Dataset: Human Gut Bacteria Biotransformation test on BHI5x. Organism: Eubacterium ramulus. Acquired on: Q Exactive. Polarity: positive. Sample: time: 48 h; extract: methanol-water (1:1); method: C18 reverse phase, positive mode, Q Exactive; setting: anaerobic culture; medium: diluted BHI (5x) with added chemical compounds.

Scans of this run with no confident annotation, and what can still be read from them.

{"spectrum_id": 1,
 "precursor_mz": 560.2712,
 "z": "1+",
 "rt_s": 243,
 "msms": [[70.0656,95.7,"C4H8N+"],[120.0810,37.5,"C8H10N+"],[141.1024,43.2,"C7H13N2O+"],[169.0975,33.7,"C8H13N2O2+"],[217.1331,5.7,"C13H17N2O+"],[245.1133,100.0,"C10H17N2O5+"],[316.1661,8.6,"C17H22N3O3+"],[392.1819,7.1,"C19H26N3O6+"]]}
Annotation: [M+H]+ of C27H37N5O8; probably CC(N)C(=O)N1CCCC1C(=O)NC(Cc1ccccc1)C(=O)N1CCCC1C(=O)NC(CCC(=O)O)C(=O)O or a near isomer. Class: Polypeptides.
Structure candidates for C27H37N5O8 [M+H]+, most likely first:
  CC(N)C(=O)N1CCCC1C(=O)NC(Cc1ccccc1)C(=O)N1CCCC1C(=O)NC(CCC(=O)O)C(=O)O 0.77
  other 0.23

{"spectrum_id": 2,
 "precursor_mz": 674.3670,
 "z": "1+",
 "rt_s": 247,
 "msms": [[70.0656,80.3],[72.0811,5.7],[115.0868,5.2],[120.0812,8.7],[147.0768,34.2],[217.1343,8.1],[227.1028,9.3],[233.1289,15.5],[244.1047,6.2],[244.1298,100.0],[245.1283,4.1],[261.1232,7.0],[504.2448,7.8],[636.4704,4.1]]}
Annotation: Fragments with one fitting formula: 147.0768 C5H11N2O3+, 120.0812 C8H10N+, 115.0868 C5H11N2O+, 72.0811 C4H10N+, 70.0656 C4H8N+. Possible markers: 70.0656 (proline immonium).

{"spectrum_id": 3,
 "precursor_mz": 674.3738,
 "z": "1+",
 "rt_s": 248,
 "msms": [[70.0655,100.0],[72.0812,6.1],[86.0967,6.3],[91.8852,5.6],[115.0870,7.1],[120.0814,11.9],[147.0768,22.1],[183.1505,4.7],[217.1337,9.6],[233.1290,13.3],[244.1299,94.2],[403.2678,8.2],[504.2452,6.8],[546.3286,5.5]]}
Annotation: Fragments with one fitting formula: 147.0768 C5H11N2O3+, 120.0814 C8H10N+, 115.0870 C5H11N2O+, 86.0967 C5H12N+, 72.0812 C4H10N+, 70.0655 C4H8N+. Possible markers: 70.0655 (proline immonium).

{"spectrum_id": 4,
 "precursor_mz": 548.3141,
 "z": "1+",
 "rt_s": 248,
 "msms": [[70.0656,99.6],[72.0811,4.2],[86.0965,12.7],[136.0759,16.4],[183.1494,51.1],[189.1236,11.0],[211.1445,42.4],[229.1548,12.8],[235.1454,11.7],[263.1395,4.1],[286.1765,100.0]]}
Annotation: Fragments with one fitting formula: 136.0759 C8H10NO+, 86.0965 C5H12N+, 70.0656 C4H8N+. Possible markers: 136.0759 (tyrosine immonium), 70.0656 (proline immonium).

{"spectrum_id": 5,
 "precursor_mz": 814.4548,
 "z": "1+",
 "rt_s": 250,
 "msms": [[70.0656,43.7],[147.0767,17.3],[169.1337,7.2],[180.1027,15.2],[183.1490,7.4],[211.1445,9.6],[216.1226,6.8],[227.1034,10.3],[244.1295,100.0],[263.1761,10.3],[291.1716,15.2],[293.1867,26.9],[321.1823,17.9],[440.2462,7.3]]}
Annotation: Fragments with one fitting formula: 169.1337 C9H17N2O+, 147.0767 C5H11N2O3+, 70.0656 C4H8N+. Possible markers: 70.0656 (proline immonium).

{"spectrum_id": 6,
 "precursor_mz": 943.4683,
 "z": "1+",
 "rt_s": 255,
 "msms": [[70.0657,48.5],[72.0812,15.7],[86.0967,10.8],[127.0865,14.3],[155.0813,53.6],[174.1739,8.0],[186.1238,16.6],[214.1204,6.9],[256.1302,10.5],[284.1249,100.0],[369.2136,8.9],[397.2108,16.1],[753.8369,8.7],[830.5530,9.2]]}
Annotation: Fragments with one fitting formula: 127.0865 C6H11N2O+, 86.0967 C5H12N+, 72.0812 C4H10N+, 70.0657 C4H8N+. Possible markers: 70.0657 (proline immonium).

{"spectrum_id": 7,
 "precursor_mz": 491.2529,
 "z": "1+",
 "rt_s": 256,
 "msms": [[70.0656,100.0,"C4H8N+"],[72.0812,16.2,"C4H10N+"],[136.0757,7.5,"C8H10NO+"],[201.1237,8.0,"C9H17N2O3+"],[229.1217,4.2],[229.1551,40.3,"C11H21N2O3+"],[263.1395,79.5,"C14H19N2O3+"]]}
Annotation: [M+H]+ of C24H34N4O7; a weak lead is CCC(C)C(NC(=O)C(N)CC(=O)O)C(=O)N1CCCC1C(=O)NC(Cc1ccccc1)C(=O)O or something close to it.
Structure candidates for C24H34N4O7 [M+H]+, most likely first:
  CC(C)C(NC(=O)C(N)CCC(=O)O)C(=O)N1CCCC1C(=O)NC(Cc1ccccc1)C(=O)O (in silico) 0.10
  CCC(C)C(NC(=O)C(N)CC(=O)O)C(=O)N1CCCC1C(=O)NC(Cc1ccccc1)C(=O)O 0.05
  CC(C)C(N)C(=O)NC(CCC(=O)O)C(=O)N1CCCC1C(=O)NC(Cc1ccccc1)C(=O)O (in silico) 0.04
  other 0.81

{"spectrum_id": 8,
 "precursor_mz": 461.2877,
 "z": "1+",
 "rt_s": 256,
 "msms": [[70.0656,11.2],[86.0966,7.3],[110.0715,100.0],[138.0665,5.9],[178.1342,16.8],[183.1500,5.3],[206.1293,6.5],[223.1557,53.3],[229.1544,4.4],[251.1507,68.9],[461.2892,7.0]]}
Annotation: Fragments with one fitting formula: 138.0665 C6H8N3O+, 110.0715 C5H8N3+, 86.0966 C5H12N+, 70.0656 C4H8N+. Possible markers: 110.0715 (histidine immonium). Ranked ion formulas (unconfirmed): C23H37N6O4+ (score 0.19, explains 98%).

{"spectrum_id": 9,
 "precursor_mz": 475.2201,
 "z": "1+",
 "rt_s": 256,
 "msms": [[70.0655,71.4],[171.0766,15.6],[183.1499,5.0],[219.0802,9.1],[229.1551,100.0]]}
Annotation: Fragments with one fitting formula: 171.0766 C7H11N2O3+, 70.0655 C4H8N+. Possible markers: 70.0655 (proline immonium). Ranked ion formulas (unconfirmed): C23H31N4O7+ (score 0.18, explains 94%); C21H36N2O8P+ (score 0.09, explains 94%).

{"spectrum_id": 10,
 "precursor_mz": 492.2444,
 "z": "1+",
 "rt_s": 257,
 "msms": [[70.0655,73.6,"C4H8N+"],[72.0813,17.5,"C4H10N+"],[86.0603,97.4,"C4H8NO+"],[120.0806,15.1,"C8H10N+"],[129.1025,11.7,"C6H13N2O+"],[143.0818,40.9,"C6H11N2O2+"],[171.0766,60.8,"C7H11N2O3+"],[223.1082,13.5,"C11H15N2O3+"],[229.1551,35.7,"C11H21N2O3+"],[230.1583,26.3],[263.1394,19.2,"C14H19N2O3+"],[264.1429,23.8],[288.1557,19.3,"C12H22N3O5+"],[336.1558,100.0,"C16H22N3O5+"]]}
Annotation: Tentative composition C23H34N5O7+. This spectrum alone may not be enough to confirm it.

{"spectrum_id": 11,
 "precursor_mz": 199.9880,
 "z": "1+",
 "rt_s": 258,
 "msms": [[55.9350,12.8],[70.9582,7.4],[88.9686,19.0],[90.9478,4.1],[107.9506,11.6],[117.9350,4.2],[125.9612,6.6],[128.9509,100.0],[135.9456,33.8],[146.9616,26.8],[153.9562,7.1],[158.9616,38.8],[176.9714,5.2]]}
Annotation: Likely inorganic or metal-containing ion.

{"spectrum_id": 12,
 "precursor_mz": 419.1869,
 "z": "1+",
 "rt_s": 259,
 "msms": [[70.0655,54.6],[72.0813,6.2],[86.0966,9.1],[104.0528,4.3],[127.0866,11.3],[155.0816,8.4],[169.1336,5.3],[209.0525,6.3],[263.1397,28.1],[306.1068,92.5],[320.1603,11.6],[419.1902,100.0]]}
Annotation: Fragments with one fitting formula: 169.1336 C9H17N2O+, 155.0816 C7H11N2O2+, 127.0866 C6H11N2O+, 86.0966 C5H12N+, 72.0813 C4H10N+, 70.0655 C4H8N+. Possible markers: 70.0655 (proline immonium). Ranked ion formulas (unconfirmed): C19H27N6O3S+ (score 0.40, explains 87%).

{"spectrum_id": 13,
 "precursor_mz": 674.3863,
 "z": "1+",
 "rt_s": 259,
 "msms": [[70.0656,100.0,"C4H8N+"],[86.0967,15.7,"C5H12N+"],[115.0867,10.2,"C5H11N2O+"],[120.0810,25.4,"C8H10N+"],[207.8052,6.3],[217.1342,16.1,"C13H17N2O+"],[226.1199,12.6,"C10H16N3O3+"],[244.1299,6.6,"C10H18N3O4+"],[245.1286,11.4,"C14H17N2O2+"],[291.0447,6.5],[403.2696,15.5],[430.2339,7.0,"C23H32N3O5+"],[629.4642,6.3],[674.3853,11.8,"precursor"]]}
Annotation: [M+H]+ of C33H51N7O8; a weak lead is CCC(C)C(NC(=O)C(CC(C)C)NC(=O)C1CCCN1C(=O)C(Cc1ccccc1)NC(=O)C(N)CC(N)=O)C(=O)NC(C)C(=O)O or something close to it. Class: Polypeptides. This scan alone may not settle the call.

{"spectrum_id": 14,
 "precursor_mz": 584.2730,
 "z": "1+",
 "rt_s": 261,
 "msms": [[70.0655,42.1,"C4H8N+"],[86.0968,13.9,"C5H12N+"],[155.0818,11.6,"C7H11N2O2+"],[269.0937,14.6],[284.1046,20.9],[286.0855,20.3],[330.1120,37.0,"C13H20N3O5S+"],[374.1362,11.6],[382.1778,13.0],[383.1356,14.5,"C14H24N4NaO5S+"],[427.1637,59.4,"C16H28N4NaO6S+"],[471.1912,39.6,"C20H31N4O7S+"],[540.2443,20.2],[584.2737,100.0,"precursor"]]}
Annotation: Ion C24H43N5NaO8S+, likely [M+Na]+ of C24H43N5O8S; structure open. This ion alone may not settle the call.

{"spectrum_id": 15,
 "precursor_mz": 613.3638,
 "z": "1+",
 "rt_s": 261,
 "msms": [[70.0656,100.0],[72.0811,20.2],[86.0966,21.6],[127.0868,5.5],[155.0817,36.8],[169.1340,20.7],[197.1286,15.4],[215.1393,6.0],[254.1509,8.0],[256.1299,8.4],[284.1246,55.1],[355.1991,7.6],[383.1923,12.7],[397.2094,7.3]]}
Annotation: Fragments with one fitting formula: 169.1340 C9H17N2O+, 155.0817 C7H11N2O2+, 127.0868 C6H11N2O+, 86.0966 C5H12N+, 72.0811 C4H10N+, 70.0656 C4H8N+. Possible markers: 86.0966 (leucine or isoleucine immonium), 70.0656 (proline immonium). Ranked ion formulas (unconfirmed): C30H53N4O7S+ (score 0.47, explains 100%).
